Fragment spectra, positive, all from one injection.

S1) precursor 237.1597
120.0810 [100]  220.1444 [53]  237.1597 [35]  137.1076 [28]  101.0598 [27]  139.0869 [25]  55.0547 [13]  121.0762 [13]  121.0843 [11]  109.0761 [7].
C13H21N2O2+; most likely C13H20N2O2 as [M+H]+. No structure assigned. Eluted at 0.6 min.
Peak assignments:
  237.1597 C13H21N2O2+ (precursor)
  139.0869 C7H11N2O+
  137.1076 C8H13N2+
  121.0762 C7H9N2+
  120.0810 C8H10N+
  109.0761 C6H9N2+
  101.0598 C5H9O2+
  55.0547 C4H7+

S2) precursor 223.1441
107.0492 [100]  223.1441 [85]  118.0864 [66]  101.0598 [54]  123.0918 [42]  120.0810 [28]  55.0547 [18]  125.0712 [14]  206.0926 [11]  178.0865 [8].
Tentative composition C12H19N2O2+. Eluted at 0.6 min.
Peak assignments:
  223.1441 C12H19N2O2+ (precursor)
  178.0865 C10H12NO2+
  125.0712 C6H9N2O+
  123.0918 C7H11N2+
  120.0810 C8H10N+
  118.0864 C5H12NO2+
  107.0492 C7H7O+
  101.0598 C5H9O2+
  55.0547 C4H7+

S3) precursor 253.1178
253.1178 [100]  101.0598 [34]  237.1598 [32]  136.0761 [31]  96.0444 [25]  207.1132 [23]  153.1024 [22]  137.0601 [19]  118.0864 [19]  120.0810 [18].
Tentative composition C12H17N2O4+. A better scan would help confirm this. Eluted at 0.6 min.
Peak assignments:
  253.1178 C12H17N2O4+ (precursor)
  207.1132 C11H15N2O2+
  153.1024 C8H13N2O+
  137.0601 C8H9O2+
  136.0761 C8H10NO+
  120.0810 C8H10N+
  118.0864 C5H12NO2+
  101.0598 C5H9O2+
  96.0444 C5H6NO+

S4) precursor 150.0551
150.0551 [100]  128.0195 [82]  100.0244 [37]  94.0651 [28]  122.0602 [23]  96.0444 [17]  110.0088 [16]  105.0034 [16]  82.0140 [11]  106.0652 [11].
Tentative composition C8H8NO2+. Eluted at 0.6 min.

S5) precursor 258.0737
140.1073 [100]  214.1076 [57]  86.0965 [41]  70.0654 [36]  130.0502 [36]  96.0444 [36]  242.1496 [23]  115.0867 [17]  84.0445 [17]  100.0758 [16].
The ion is C12H13NNaO4+. This ion alone may not settle the call. Eluted at 0.6 min.

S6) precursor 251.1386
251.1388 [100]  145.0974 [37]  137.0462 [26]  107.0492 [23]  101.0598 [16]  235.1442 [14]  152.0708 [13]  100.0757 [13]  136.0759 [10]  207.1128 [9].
Tentative composition C13H19N2O3+. Eluted at 0.6 min.
Peak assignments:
  251.1388 C13H19N2O3+ (precursor)
  207.1128 C11H15N2O2+
  152.0708 C8H10NO2+
  145.0974 C6H13N2O2+
  136.0759 C8H10NO+
  107.0492 C7H7O+
  101.0598 C5H9O2+
  100.0757 C5H10NO+

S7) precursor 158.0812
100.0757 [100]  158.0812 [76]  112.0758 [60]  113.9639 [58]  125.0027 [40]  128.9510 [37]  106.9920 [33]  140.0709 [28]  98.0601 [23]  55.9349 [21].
C7H12NO3+; most likely C7H11NO3 as [M+H]+. No structure assigned. Eluted at 0.6 min.

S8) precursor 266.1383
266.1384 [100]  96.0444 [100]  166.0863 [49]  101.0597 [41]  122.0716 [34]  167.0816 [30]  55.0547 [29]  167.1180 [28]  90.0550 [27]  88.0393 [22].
Tentative composition C14H20NO4+. Eluted at 0.6 min.
Peak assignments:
  266.1384 C14H20NO4+ (precursor)
  166.0863 C9H12NO2+
  101.0597 C5H9O2+
  96.0444 C5H6NO+
  90.0550 C3H8NO2+
  88.0393 C3H6NO2+
  55.0547 C4H7+

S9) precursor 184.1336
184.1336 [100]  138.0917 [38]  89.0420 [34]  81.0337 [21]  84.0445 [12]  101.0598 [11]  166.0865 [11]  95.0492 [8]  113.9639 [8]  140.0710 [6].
Tentative composition C10H18NO2+. May be an in-source fragment. Eluted at 0.6 min.
Peak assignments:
  184.1336 C10H18NO2+ (precursor)
  140.0710 C7H10NO2+
  138.0917 C8H12NO+
  101.0598 C5H9O2+
  95.0492 C6H7O+
  84.0445 C4H6NO+
  81.0337 C5H5O+

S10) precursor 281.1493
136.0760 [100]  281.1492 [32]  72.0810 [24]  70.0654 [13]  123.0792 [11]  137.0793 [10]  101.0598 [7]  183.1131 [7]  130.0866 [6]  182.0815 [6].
[M+H]+ of C14H20N2O4; a weak lead is Val-Tyr, CC(C)C(N)C(=O)NC(Cc1ccc(O)cc1)C(=O)O or something close to it. Class: Carboxylic acids and derivatives. Eluted at 0.6 min.
Ranked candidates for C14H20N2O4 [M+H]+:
  0.21 Val-Tyr, CC(C)C(N)C(=O)NC(Cc1ccc(O)cc1)C(=O)O
  0.05 Tyrosyl-Valine, CC(C)C(NC(=O)C(N)Cc1ccc(O)cc1)C(=O)O
  0.74 other
Peak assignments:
  281.1492 C14H21N2O4+ (precursor)
  183.1131 C9H15N2O2+
  182.0815 C9H12NO3+
  136.0760 C8H10NO+
  130.0866 C6H12NO2+
  101.0598 C5H9O2+
  72.0810 C4H10N+
  70.0654 C4H8N+

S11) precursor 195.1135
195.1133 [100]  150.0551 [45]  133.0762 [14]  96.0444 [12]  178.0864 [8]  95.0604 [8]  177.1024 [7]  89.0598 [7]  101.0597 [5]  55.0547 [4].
Tentative composition C10H15N2O2+. Eluted at 0.7 min.
Peak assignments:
  195.1133 C10H15N2O2+ (precursor)
  178.0864 C10H12NO2+
  177.1024 C10H13N2O+
  150.0551 C8H8NO2+
  133.0762 C8H9N2+
  101.0597 C5H9O2+
  96.0444 C5H6NO+
  95.0604 C5H7N2+
  55.0547 C4H7+

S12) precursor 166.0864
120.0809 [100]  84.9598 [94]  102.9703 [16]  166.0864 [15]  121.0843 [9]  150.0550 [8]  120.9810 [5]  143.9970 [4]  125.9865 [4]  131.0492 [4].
C9H12NO2+; most likely C9H11NO2 as [M+H]+. No structure assigned. Eluted at 0.7 min.

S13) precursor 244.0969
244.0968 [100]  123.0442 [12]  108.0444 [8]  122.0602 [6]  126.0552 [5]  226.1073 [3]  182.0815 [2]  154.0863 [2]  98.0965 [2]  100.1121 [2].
C14H14NO3+; most likely C14H13NO3 as [M+H]+. No structure assigned. Eluted at 0.7 min.
Peak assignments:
  244.0968 C14H14NO3+ (precursor)
  126.0552 C6H8NO2+
  123.0442 C7H7O2+
  122.0602 C7H8NO+
  108.0444 C6H6NO+

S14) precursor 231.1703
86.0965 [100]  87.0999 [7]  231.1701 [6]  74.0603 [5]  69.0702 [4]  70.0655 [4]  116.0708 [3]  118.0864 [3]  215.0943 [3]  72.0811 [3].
[M+H]+ of C11H22N2O3; a weak lead is H-Ile-Val-OH, CCC(C)C(N)C(=O)NC(C(=O)O)C(C)C or something close to it. Class: Carboxylic acids and derivatives. Eluted at 0.7 min.
Ranked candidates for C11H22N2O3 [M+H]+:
  0.51 H-Ile-Val-OH, CCC(C)C(N)C(=O)NC(C(=O)O)C(C)C
  0.06 Leucylvaline, CC(C)CC(N)C(=O)NC(C(=O)O)C(C)C
  0.43 other
Peak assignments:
  231.1701 C11H23N2O3+ (precursor)
  86.0965 C5H12N+
  74.0603 C3H8NO+

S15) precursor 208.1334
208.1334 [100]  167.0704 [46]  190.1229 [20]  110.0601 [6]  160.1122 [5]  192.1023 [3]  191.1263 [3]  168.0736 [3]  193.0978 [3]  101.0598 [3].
Tentative composition C12H18NO2+. A better scan would help confirm this. Eluted at 0.7 min.

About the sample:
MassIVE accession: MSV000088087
